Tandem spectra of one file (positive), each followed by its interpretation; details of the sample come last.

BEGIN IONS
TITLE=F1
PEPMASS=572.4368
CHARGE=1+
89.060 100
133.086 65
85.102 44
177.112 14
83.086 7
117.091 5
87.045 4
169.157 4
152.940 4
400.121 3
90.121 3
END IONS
Tentatively CCCCCCCCCCOCCOCCOCCOCCOCCOCCOCCOCCOCCO or a related isomer (C28H58O10, [M+NH4]+). Class: Organooxygen compounds. (p = 0.52). Elutes at 2151 s.
Structure candidates for C28H58O10 [M+NH4]+, most likely first: 0.32 CCCCCCCCCCOCCOCCOCCOCCOCCOCCOCCOCCOCCO; 0.04 CC(C)CCCCCCCOCCOCCOCCOCCOCCOCCOCCOCCOCCO; 0.64 none of these
Annotated peaks: 83.086 C6H11+; 85.102 C6H13+; 89.060 C4H9O2+; 117.091 C6H13O2+; 133.086 C6H13O3+; 177.112 C8H17O4+

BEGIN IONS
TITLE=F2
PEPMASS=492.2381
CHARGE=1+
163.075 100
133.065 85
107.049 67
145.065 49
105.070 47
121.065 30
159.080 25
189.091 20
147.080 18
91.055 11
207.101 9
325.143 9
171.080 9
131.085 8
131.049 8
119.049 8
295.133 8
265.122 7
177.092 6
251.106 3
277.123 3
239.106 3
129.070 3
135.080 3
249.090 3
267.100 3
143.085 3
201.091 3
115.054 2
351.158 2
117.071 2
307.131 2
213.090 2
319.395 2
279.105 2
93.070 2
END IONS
C29H34NO6+; most likely C29H30O6 as [M+NH4]+. No structure assigned. Class: Benzene and substituted derivatives. (p = 0.98). Elutes at 2152 s.
Structure candidates for C29H30O6 [M+NH4]+, most likely first: 0.09 c1ccc(OCC2CO2)c(Cc2cccc(Cc3ccccc3OCC3CO3)c2OCC2CO2)c1; 0.06 CC(c1ccc(OCC2CO2)cc1)(c1ccc(OCC2CO2)cc1)c1ccc(OCC2CO2)cc1; 0.04 c1cc(OCC2CO2)ccc1Cc1ccc(Cc2ccc(OCC3CO3)cc2)c(OCC2CO2)c1; 0.81 none of these
Annotated peaks: 91.055 C7H7+; 105.070 C8H9+; 107.049 C7H7O+; 119.049 C8H7O+; 121.065 C8H9O+; 131.049 C9H7O+; 131.085 C10H11+; 133.065 C9H9O+; 145.065 C10H9O+; 147.080 C10H11O+; 159.080 C11H11O+; 163.075 C10H11O2+; 171.080 C12H11O+; 177.092 C11H13O2+; 189.091 C12H13O2+

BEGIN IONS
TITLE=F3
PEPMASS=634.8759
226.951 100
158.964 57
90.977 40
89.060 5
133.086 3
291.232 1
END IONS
Likely inorganic or metal-containing ion. (p = 0.80). Elutes at 2152 s.

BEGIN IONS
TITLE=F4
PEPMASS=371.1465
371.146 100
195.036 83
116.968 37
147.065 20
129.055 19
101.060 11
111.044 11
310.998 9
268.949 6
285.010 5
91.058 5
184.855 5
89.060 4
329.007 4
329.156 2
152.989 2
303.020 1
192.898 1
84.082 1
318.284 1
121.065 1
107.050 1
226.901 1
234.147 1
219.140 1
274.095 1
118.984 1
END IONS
Likely metal adduct ion. (p = 0.57). Elutes at 2153 s.

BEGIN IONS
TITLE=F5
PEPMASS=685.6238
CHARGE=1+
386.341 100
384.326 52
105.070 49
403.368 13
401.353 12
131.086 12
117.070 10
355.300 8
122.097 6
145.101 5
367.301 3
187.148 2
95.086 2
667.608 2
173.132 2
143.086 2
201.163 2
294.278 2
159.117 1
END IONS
Tentative composition C44H81N2O3+. Elutes at 2153 s.

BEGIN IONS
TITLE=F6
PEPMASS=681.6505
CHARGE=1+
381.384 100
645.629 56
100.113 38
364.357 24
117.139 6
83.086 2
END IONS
Composition C42H85N2O4+; not identified further. Elutes at 2154 s.

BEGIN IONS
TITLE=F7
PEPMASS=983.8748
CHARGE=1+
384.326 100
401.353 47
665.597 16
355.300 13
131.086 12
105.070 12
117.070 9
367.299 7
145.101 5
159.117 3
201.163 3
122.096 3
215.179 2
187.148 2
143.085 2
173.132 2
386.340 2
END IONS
Fragments with one fitting formula: 131.086 C10H11+, 117.070 C9H9+, 105.070 C8H9+. No confident formula. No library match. Elutes at 2154 s.

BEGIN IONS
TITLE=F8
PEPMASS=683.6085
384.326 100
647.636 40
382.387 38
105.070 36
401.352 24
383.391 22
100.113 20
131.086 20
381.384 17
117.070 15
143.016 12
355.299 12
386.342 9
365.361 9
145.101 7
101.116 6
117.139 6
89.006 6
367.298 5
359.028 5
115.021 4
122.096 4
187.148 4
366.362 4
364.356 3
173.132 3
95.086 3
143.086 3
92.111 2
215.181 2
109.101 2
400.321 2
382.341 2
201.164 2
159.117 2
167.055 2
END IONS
Neutral losses: HCl to 647.636. Fragments with one fitting formula: 131.086 C10H11+, 117.139 C6H17N2+, 117.070 C9H9+, 105.070 C8H9+, 100.113 C6H14N+. No confident formula. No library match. Elutes at 2154 s.

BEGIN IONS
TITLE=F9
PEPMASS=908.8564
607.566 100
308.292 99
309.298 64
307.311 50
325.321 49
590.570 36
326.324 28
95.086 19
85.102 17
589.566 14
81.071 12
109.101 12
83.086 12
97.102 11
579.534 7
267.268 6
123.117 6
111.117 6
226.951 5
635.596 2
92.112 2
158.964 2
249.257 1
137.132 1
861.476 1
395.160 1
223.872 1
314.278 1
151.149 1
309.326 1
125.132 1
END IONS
Fragments with one fitting formula: 123.117 C9H15+, 111.117 C8H15+, 109.101 C8H13+, 97.102 C7H13+, 95.086 C7H11+, 85.102 C6H13+, 83.086 C6H11+, 81.071 C6H9+. No confident formula. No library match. Elutes at 2154 s.

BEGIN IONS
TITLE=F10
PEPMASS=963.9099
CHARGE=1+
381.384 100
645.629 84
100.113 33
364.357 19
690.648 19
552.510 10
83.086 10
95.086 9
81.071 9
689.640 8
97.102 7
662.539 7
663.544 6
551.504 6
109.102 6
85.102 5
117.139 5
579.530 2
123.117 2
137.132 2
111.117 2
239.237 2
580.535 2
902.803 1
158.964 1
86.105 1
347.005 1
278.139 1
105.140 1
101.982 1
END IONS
Fragments with one fitting formula: 117.139 C6H17N2+, 109.102 C8H13+, 100.113 C6H14N+, 97.102 C7H13+, 95.086 C7H11+, 85.102 C6H13+, 83.086 C6H11+. No confident formula. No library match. Elutes at 2154 s.

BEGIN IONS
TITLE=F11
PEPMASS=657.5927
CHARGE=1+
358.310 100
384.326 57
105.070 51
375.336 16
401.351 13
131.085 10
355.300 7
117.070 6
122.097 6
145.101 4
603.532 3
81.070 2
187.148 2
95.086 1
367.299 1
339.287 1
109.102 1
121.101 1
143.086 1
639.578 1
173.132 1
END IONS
Tentative composition C42H77N2O3+. Elutes at 2155 s.

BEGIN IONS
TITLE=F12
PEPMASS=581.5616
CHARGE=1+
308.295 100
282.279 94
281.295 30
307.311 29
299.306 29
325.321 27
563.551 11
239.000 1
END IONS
C36H73N2O3+; most likely C36H72N2O3 as [M+H]+. No structure assigned. Elutes at 2156 s.

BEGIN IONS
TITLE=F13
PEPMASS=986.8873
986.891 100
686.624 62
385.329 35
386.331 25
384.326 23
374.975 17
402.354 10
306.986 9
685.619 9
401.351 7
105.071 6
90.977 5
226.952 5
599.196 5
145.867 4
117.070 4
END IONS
Fragments with one fitting formula: 117.070 C9H9+, 105.071 C8H9+. No confident formula. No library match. Elutes at 2156 s.

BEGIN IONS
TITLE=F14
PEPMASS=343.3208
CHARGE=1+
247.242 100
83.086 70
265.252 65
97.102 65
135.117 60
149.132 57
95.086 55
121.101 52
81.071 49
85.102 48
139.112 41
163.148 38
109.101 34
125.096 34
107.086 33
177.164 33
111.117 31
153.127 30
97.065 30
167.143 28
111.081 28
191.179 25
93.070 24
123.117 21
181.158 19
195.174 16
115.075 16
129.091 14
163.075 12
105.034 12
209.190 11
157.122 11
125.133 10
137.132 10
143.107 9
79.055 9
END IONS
C21H43O3+; most likely C21H42O3 as [M+H]+. No structure assigned. (p = 0.99). Elutes at 2157 s.
Annotated peaks: 79.055 C6H7+; 81.071 C6H9+; 83.086 C6H11+; 85.102 C6H13+; 93.070 C7H9+; 95.086 C7H11+; 97.065 C6H9O+; 97.102 C7H13+; 107.086 C8H11+; 109.101 C8H13+; 111.081 C7H11O+; 111.117 C8H15+; 115.075 C6H11O2+; 121.101 C9H13+; 123.117 C9H15+; 125.096 C8H13O+; 125.133 C9H17+; 129.091 C7H13O2+; 135.117 C10H15+; 137.132 C10H17+; 139.112 C9H15O+; 143.107 C8H15O2+; 149.132 C11H17+; 153.127 C10H17O+; 157.122 C9H17O2+; 163.148 C12H19+; 167.143 C11H19O+; 177.164 C13H21+

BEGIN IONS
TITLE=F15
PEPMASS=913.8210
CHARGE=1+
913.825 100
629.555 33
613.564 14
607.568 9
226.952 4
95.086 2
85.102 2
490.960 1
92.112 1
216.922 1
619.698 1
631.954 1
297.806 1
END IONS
Tentative composition C57H110NaO6+. This scan alone may not settle the call. Elutes at 2157 s.

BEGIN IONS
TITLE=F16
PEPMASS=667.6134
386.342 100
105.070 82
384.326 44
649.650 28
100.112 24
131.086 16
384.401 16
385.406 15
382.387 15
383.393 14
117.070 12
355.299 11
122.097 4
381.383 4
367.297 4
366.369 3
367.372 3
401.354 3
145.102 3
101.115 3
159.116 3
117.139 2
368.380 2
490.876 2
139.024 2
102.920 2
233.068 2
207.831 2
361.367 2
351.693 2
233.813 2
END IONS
Fragments with one fitting formula: 131.086 C10H11+, 117.070 C9H9+, 105.070 C8H9+, 100.112 C6H14N+. No confident formula. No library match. Elutes at 2157 s.

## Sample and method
Source: Homo sapiens
MS platform: Exactive (Thermo Scientific)
Treatment: untreated control
Strain: HepG2
Material: hepatoma cells
Extract: chloroform/methanol
Dataset: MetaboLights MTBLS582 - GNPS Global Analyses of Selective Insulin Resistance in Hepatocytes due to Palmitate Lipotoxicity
Tags: Homo sapiens
